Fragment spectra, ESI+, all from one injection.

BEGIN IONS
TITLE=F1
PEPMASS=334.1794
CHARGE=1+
84.0448 43 C4H6NO+
85.0288 36
86.0966 999 C5H12N+
87.1000 46
104.0529 302 C4H10NS+
110.0715 311 C5H8N3+
116.0709 145 C5H10NO2+
120.0808 284 C8H10N+
129.1019 40 C6H13N2O+
136.0764 60 C8H10NO+
143.1177 59 C7H15N2O+
156.0769 45 C6H10N3O2+
166.0617 64 C7H8N3O2+
172.1154 346 C9H18NS+
175.0862 52 C10H11N2O+
187.1078 368 C8H15N2O3+
187.1442 59 C9H19N2O2+
203.1397 124 C9H19N2O3+
207.1125 39
217.1371 882 C10H21N2OS+
221.0924 123
228.1137 66
245.1311 314
284.1038 63
288.1433 42
301.1297 164
334.1755 278
END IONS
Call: Tentatively Met-Leu-Ala, CSCCC(N)C(=O)NC(CC(C)C)C(=O)NC(C)C(=O)O or a related isomer (C14H27N3O4S, [M+H]+). Confidence 0.50. Observed at 2.1 min.
Candidates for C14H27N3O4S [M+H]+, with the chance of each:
  Met-Leu-Ala, CSCCC(N)C(=O)NC(CC(C)C)C(=O)NC(C)C(=O)O (13%)
  Met-Ile-Ala, CCC(C)C(NC(=O)C(N)CCSC)C(=O)NC(C)C(=O)O (9%)
  not listed (78%)

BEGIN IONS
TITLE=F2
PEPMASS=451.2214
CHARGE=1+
84.0447 53 C4H6NO+
84.0810 94 C5H10N+
86.0966 144 C5H12N+
104.0530 999
110.0712 72 C5H8N3+
112.0759 29
116.0708 125 C5H10NO2+
120.0809 108 C8H10N+
129.1027 51 C6H13N2O+
130.0865 299 C6H12NO2+
136.0757 160 C8H10NO+
141.0665 47 C6H9N2O2+
143.0823 33
143.1182 147 C7H15N2O+
147.1126 147 C6H15N2O2+
157.0975 183 C7H13N2O2+
171.1130 48 C8H15N2O2+
173.0925 44 C7H13N2O3+
175.1082 180 C7H15N2O3+
185.0920 279 C8H13N2O3+
201.1234 95 C9H17N2O3+
203.1030 683 C8H15N2O4+
205.1003 67
221.1288 114 C12H17N2O2+
233.0955 49
244.1126 56 C18H14N+
249.1270 599 C18H17O+
272.1072 73 C19H14NO+
279.1350 35
316.1341 135
350.2081 56 C18H28N3O4+
354.2017 56 C17H28N3O5+
389.1854 68
389.2537 41
419.2386 32
433.2083 41 C21H29N4O6+
END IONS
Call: Tentative composition C21H31N4O7+. The call may need more than this one scan. Confidence 0.72. Observed at 2.1 min.
Candidates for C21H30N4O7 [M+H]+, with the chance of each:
  CC(C)CC(NC(=O)CNC(=O)C(CC(=O)O)NC(=O)C(N)Cc1ccccc1)C(=O)O (in silico) (9%)
  CCC(C)C(NC(=O)CNC(=O)C(CC(=O)O)NC(=O)C(N)Cc1ccccc1)C(=O)O (in silico) (4%)
  not listed (87%)

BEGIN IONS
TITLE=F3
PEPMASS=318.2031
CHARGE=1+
81.0700 52 C6H9+
84.0809 70 C5H10N+
85.0287 108 C4H5O2+
86.0966 515 C5H12N+
87.0556 88 C3H7N2O+
91.8858 38
102.0915 731 C5H12NO+
103.0947 356
104.0962 72
113.1073 35
120.0809 178 C8H10N+
121.0849 39
123.1170 155 C9H15+
124.1203 74
128.1070 80 C7H14NO+
132.1020 56 C6H14NO2+
140.0014 37
147.1161 42 C11H15+
157.0861 96 C8H13O3+
159.1129 275 C7H15N2O2+
173.1288 999 C8H17N2O2+
186.1735 48
187.1079 161 C8H15N2O3+
189.1236 54 C8H17N2O3+
201.1237 335 C9H17N2O3+
205.1192 58 C8H17N2O4+
219.1344 85 C9H19N2O4+
END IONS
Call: Likely formula C14H27N3O5 ([M+H]+, ion C14H28N3O5+). Confidence 0.82. Observed at 2.1 min.
Candidates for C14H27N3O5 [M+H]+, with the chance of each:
  Ser-Ile-Val, CCC(C)C(NC(=O)C(N)CO)C(=O)NC(C(=O)O)C(C)C (23%)
  Ser-Leu-Val, CC(C)CC(NC(=O)C(N)CO)C(=O)NC(C(=O)O)C(C)C (9%)
  Leu-Ser-Val, CC(C)CC(N)C(=O)NC(CO)C(=O)NC(C(=O)O)C(C)C (9%)
  Ile-Ser-Val, CCC(C)C(N)C(=O)NC(CO)C(=O)NC(C(=O)O)C(C)C (4%)
  not listed (55%)

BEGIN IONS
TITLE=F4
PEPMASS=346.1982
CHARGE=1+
84.0448 11
84.0812 13
86.0967 345 C5H12N+
88.0396 34
98.0234 10
102.0550 14
116.0709 31
118.0866 58 C5H12NO2+
120.0808 27
127.0867 32
129.0657 13
132.1026 43 C6H14NO2+
136.0760 11
138.0915 23
141.1028 63 C7H13N2O+
142.0867 29
155.1183 16
156.1022 60 C8H14NO2+
169.0980 17
183.1131 72 C9H15N2O2+
184.0965 26
187.1080 361 C8H15N2O3+
199.1807 15
201.1237 999 C9H17N2O3+
215.1034 65 C9H15N2O4+
229.1187 208 C10H17N2O4+
229.1418 17
231.1715 16
247.1093 12
282.1796 12
328.1052 16
END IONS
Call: Tentatively Asp-Leu-Val, CC(C)CC(NC(=O)C(N)CC(=O)O)C(=O)NC(C(=O)O)C(C)C or a related isomer (C15H27N3O6, [M+H]+). Confidence 0.52. Observed at 2.1 min.
Candidates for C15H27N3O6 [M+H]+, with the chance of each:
  Asp-Leu-Val, CC(C)CC(NC(=O)C(N)CC(=O)O)C(=O)NC(C(=O)O)C(C)C (8%)
  Asp-Ile-Val, CCC(C)C(NC(=O)C(N)CC(=O)O)C(=O)NC(C(=O)O)C(C)C (7%)
  not listed (85%)

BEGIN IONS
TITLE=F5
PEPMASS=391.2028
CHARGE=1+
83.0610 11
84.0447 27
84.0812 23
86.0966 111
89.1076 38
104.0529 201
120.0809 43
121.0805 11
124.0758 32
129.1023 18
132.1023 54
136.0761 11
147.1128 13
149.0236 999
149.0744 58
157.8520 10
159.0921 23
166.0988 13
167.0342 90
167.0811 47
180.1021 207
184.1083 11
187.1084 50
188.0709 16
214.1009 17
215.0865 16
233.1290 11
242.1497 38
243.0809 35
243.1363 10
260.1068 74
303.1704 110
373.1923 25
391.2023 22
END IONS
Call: Low-mass fragments fit 132.1023 C6H14NO2+, 86.0966 C5H12N+. Tentative formulas, best first: C24H27N2O3+ 0.33. Observed at 2.1 min.

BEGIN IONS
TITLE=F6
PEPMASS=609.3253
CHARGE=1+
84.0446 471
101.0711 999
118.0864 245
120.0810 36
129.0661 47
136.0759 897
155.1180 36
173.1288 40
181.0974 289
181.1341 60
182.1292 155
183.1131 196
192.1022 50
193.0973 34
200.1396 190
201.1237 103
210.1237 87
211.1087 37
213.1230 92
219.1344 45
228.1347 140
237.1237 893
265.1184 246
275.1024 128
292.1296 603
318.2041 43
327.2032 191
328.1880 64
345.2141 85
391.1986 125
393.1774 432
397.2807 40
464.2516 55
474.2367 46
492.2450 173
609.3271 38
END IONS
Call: Low-mass fragments fit 136.0759 C8H10NO+, 118.0864 C5H12NO2+, 101.0711 C4H9N2O+, 84.0446 C4H6NO+. Commonly read as 136.0759 (tyrosine immonium), 84.0446 (glutamate or glutamine fragment), though other structures fit. Tentative formulas, best first: C28H45N6O9+ 0.26. Observed at 2.1 min.

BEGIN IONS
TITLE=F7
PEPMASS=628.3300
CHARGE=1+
77.0066 33
86.0967 243 C5H12N+
102.0549 62 C4H8NO2+
116.0708 50 C5H10NO2+
127.0867 75 C6H11N2O+
132.1020 54 C6H14NO2+
136.0760 60 C8H10NO+
155.0818 419 C7H11N2O2+
185.1108 34
186.1239 199 C8H16N3O2+
187.0716 103 C7H11N2O4+
197.1285 120 C10H17N2O2+
214.1192 37
215.1398 38
227.1031 36
243.1339 190 C11H19N2O4+
256.1291 59 C11H18N3O4+
279.1316 45
283.1367 34
284.1247 432 C12H18N3O5+
318.1664 36
397.2081 66
415.2196 999 C18H31N4O7+
END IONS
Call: Likely formula C27H45N7O10 ([M+H]+, ion C27H46N7O10+). Confidence 0.88. Observed at 2.1 min.

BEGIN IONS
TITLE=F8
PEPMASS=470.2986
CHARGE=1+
84.0446 11
86.0967 357 C5H12N+
116.0708 16
131.1181 155 C6H15N2O+
132.1020 14
183.1497 31
197.1293 25
198.1315 10
208.0969 46 C11H14NO3+
213.1237 77 C10H17N2O3+
225.1238 78 C11H17N2O3+
229.1551 999 C11H21N2O3+
242.1503 121 C11H20N3O3+
END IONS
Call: Tentative composition C22H40N5O6+. Confidence 0.81. Observed at 2.1 min.

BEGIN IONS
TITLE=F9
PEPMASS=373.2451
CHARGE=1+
83.0607 139 C4H7N2+
84.0446 156 C4H6NO+
86.0967 999 C5H12N+
101.0711 60 C4H9N2O+
113.0711 19
116.0706 19
129.0660 107 C5H9N2O2+
131.1183 51 C6H15N2O+
132.1021 635 C6H14NO2+
141.0658 61 C6H9N2O2+
143.1180 18
152.1071 22
169.1336 29
196.1448 612 C10H18N3O+
197.1287 432 C10H17N2O2+
199.1806 10
208.0974 14
213.1236 10
214.1554 228 C10H20N3O2+
224.1398 291 C11H18N3O2+
225.1238 90 C11H17N2O3+
242.1502 207 C11H20N3O3+
243.1344 27
245.1872 31
259.1293 28
260.1013 18
310.2131 19
311.1612 16
338.2088 13
355.2345 336 C17H31N4O4+
356.2205 25
373.2462 17 C17H33N4O5+ (precursor)
END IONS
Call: Tentatively Gln-Leu-Ile, CCC(C)C(NC(=O)C(CC(C)C)NC(=O)C(N)CCC(N)=O)C(=O)O or a related isomer (C17H32N4O5, [M+H]+). Confidence 0.52. Observed at 2.2 min.
Candidates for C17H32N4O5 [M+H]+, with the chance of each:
  Gln-Ile-Leu, CCC(C)C(NC(=O)C(N)CCC(N)=O)C(=O)NC(CC(C)C)C(=O)O (8%)
  Gln-Leu-Ile, CCC(C)C(NC(=O)C(CC(C)C)NC(=O)C(N)CCC(N)=O)C(=O)O (5%)
  Gln-Leu-Leu, CC(C)CC(NC(=O)C(CC(C)C)NC(=O)C(N)CCC(N)=O)C(=O)O (5%)
  not listed (82%)

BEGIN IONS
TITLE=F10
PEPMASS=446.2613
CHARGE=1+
86.0967 999 C5H12N+
87.0442 154 C4H7O2+
87.0558 42 C3H7N2O+
89.0599 386 C4H9O2+
103.0392 483 C4H7O3+
115.0506 31
116.0713 58 C5H10NO2+
126.0910 48 C7H12NO+
131.0708 46 C6H11O3+
132.1025 55 C6H14NO2+
133.0860 299 C6H13O3+
143.1193 33
147.0660 78
155.1185 149 C8H15N2O+
157.0621 39
169.1338 80 C9H17N2O+
170.1376 42
173.1288 169 C8H17N2O2+
174.0874 40 C6H12N3O3+
175.0970 48 C8H15O4+
177.1129 53
182.1178 48 C10H16NO2+
183.1132 35
184.0717 156 C7H10N3O3+
197.1291 43 C10H17N2O2+
198.1328 63
201.1244 61 C9H17N2O3+
202.0828 192 C7H12N3O4+
231.1724 34
245.1881 102 C15H23N3+•
250.1318 35
269.1614 273 C12H21N4O3+
287.1726 179 C12H23N4O4+
297.1571 204 C13H21N4O4+
315.1656 128 C13H23N4O5+
429.2343 105 C19H33N4O7+
END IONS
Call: Likely formula C19H35N5O7 ([M+H]+, ion C19H36N5O7+). Confidence 0.77. Observed at 2.2 min.

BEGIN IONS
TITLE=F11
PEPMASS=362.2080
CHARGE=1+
86.0966 12
100.0758 115 C5H10NO+
103.0539 14
114.0551 22
116.0708 692 C5H10NO2+
120.0810 884 C8H10N+
131.0493 83 C9H7O+
136.0757 21
201.1389 116 C13H17N2+
202.1229 74 C13H16NO+
204.1027 15
215.1391 27
217.1360 35
219.1497 19
229.1339 27
230.1180 312 C14H16NO2+
247.1445 999 C14H19N2O2+
248.1281 15
249.1607 11
263.1394 489 C14H19N2O3+
345.1814 64 C19H25N2O4+
362.2078 110 C19H28N3O4+ (precursor)
END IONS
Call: Tentatively Val-Phe-Pro, CC(C)C(N)C(=O)NC(Cc1ccccc1)C(=O)N1CCCC1C(=O)O or a related isomer (C19H27N3O4, [M+H]+). Likely class: Carboxylic acids and derivatives. Confidence 0.52. Observed at 2.2 min.

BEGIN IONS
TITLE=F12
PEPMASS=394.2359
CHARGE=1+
86.0966 233 C5H12N+
91.0541 17
116.0707 29
119.0490 20
120.0808 75 C8H10N+
121.0840 16
132.1017 20
136.0759 999 C8H10NO+
137.0597 25
172.1163 21
183.1048 14
190.1234 32
217.1368 43
219.1210 15
231.1709 77 C11H23N2O3+
235.1446 430 C13H19N2O2+
245.1314 26
249.1604 340 C14H21N2O2+
263.1395 110 C14H19N2O3+
277.1556 72 C15H21N2O3+
394.2395 18
END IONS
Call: Tentatively Tyr-Leu-Val, CC(C)CC(NC(=O)C(N)Cc1ccc(O)cc1)C(=O)NC(C(=O)O)C(C)C or a related isomer (C20H31N3O5, [M+H]+). Confidence 0.53. Observed at 2.2 min.
Candidates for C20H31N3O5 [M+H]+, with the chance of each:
  Tyr-Leu-Val, CC(C)CC(NC(=O)C(N)Cc1ccc(O)cc1)C(=O)NC(C(=O)O)C(C)C (35%)
  Tyr-Ile-Val, CCC(C)C(NC(=O)C(N)Cc1ccc(O)cc1)C(=O)NC(C(=O)O)C(C)C (5%)
  Tyr-Val-Leu, CC(C)CC(NC(=O)C(NC(=O)C(N)Cc1ccc(O)cc1)C(C)C)C(=O)O (4%)
  not listed (56%)

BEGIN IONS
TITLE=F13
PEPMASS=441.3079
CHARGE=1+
86.0966 298 C5H12N+
96.0810 67 C6H10N+
114.0918 109 C6H12NO+
116.0708 616 C5H10NO2+
120.0811 54 C8H10N+
140.1437 83 C9H18N+
153.1025 42 C8H13N2O+
167.1548 86 C10H19N2+
181.0756 38
185.1648 235 C10H21N2O+
195.1494 999 C11H19N2O+
196.1335 127 C11H18NO2+
213.1607 104 C11H21N2O2+
215.1392 128 C10H19N2O3+
229.1549 658 C11H21N2O3+
255.1021 47
256.0750 38
298.2484 342 C16H32N3O2+
326.2048 48
326.2443 960 C17H32N3O3+
328.1315 42
342.1450 74
400.1555 57
418.1638 47
441.3071 822 C22H41N4O5+ (precursor)
END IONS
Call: Likely formula C22H40N4O5 ([M+H]+, ion C22H41N4O5+). Confidence 0.75. Observed at 2.2 min.

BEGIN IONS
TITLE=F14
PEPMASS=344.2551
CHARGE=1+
86.0966 999 C5H12N+
116.0709 47 C5H10NO2+
132.1021 20
154.0863 51 C8H12NO2+
182.0816 28
185.1651 587 C10H21N2O+
199.1808 249 C11H23N2O+
213.1602 222 C11H21N2O2+
227.1757 94 C12H23N2O2+
229.1342 14
231.1705 63 C11H23N2O3+
245.1864 18
299.1613 13
344.2544 16 C17H34N3O4+ (precursor)
END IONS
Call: Tentatively Val-Leu-Ile, CCC(C)C(NC(=O)C(CC(C)C)NC(=O)C(N)C(C)C)C(=O)O or a related isomer (C17H33N3O4, [M+H]+). Likely class: Polypeptides. Confidence 0.51. Observed at 2.2 min.

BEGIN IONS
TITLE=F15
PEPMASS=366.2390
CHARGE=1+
86.0967 56 C5H12N+
87.0556 11
116.0708 12 C5H10NO2+
120.0810 245 C8H10N+
132.1021 36 C6H14NO2+
138.0546 12 C7H8NO2+
140.0686 71 C5H11NNaO2+
154.0838 55 C6H13NNaO2+
162.0916 37 C10H12NO+
164.0688 33 C7H11NNaO2+
173.1285 62 C8H17N2O2+
180.0316 10
201.1226 13
207.1134 157
219.1348 64 C9H19N2O4+
235.1077 72
253.1527 155 C11H22N2NaO3+
267.1684 292 C12H24N2NaO3+
348.3463 10
366.2369 999 C17H33N3NaO4+ (precursor)
END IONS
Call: Likely formula C17H33N3O4 ([M+Na]+, ion C17H33N3NaO4+). Confidence 0.82. Observed at 2.3 min.

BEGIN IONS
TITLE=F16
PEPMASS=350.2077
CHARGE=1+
78.0278 27
86.0966 213 C5H12N+
110.0717 26
120.0809 999 C8H10N+
132.1026 69 C6H14NO2+
138.0537 38
140.0324 40
157.1345 70 C8H17N2O+
166.0858 27
191.1182 717 C11H15N2O+
219.1134 244 C12H15N2O2+
237.0848 346
253.1166 68
276.1430 57
279.1721 40
350.2051 48 C18H28N3O4+ (precursor)
END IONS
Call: Tentatively Ala-Phe-Ile, CCC(C)C(NC(=O)C(Cc1ccccc1)NC(=O)C(C)N)C(=O)O or a related isomer (C18H27N3O4, [M+H]+). Confidence 0.51. Observed at 2.3 min.
Candidates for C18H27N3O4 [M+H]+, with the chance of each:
  Ala-Phe-Leu, CC(C)CC(NC(=O)C(Cc1ccccc1)NC(=O)C(C)N)C(=O)O (16%)
  Ala-Phe-Ile, CCC(C)C(NC(=O)C(Cc1ccccc1)NC(=O)C(C)N)C(=O)O (12%)
  not listed (72%)

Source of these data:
Sample origin: Mus musculus
Mass spectrometer: Q Exactive
Preparation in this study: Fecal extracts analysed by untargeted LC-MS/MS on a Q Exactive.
Material: feces
Medium: high-fat diet
Treatment: BSH inactive (BSH-)
Data set: BSH diet mouse fecal QE
Accession: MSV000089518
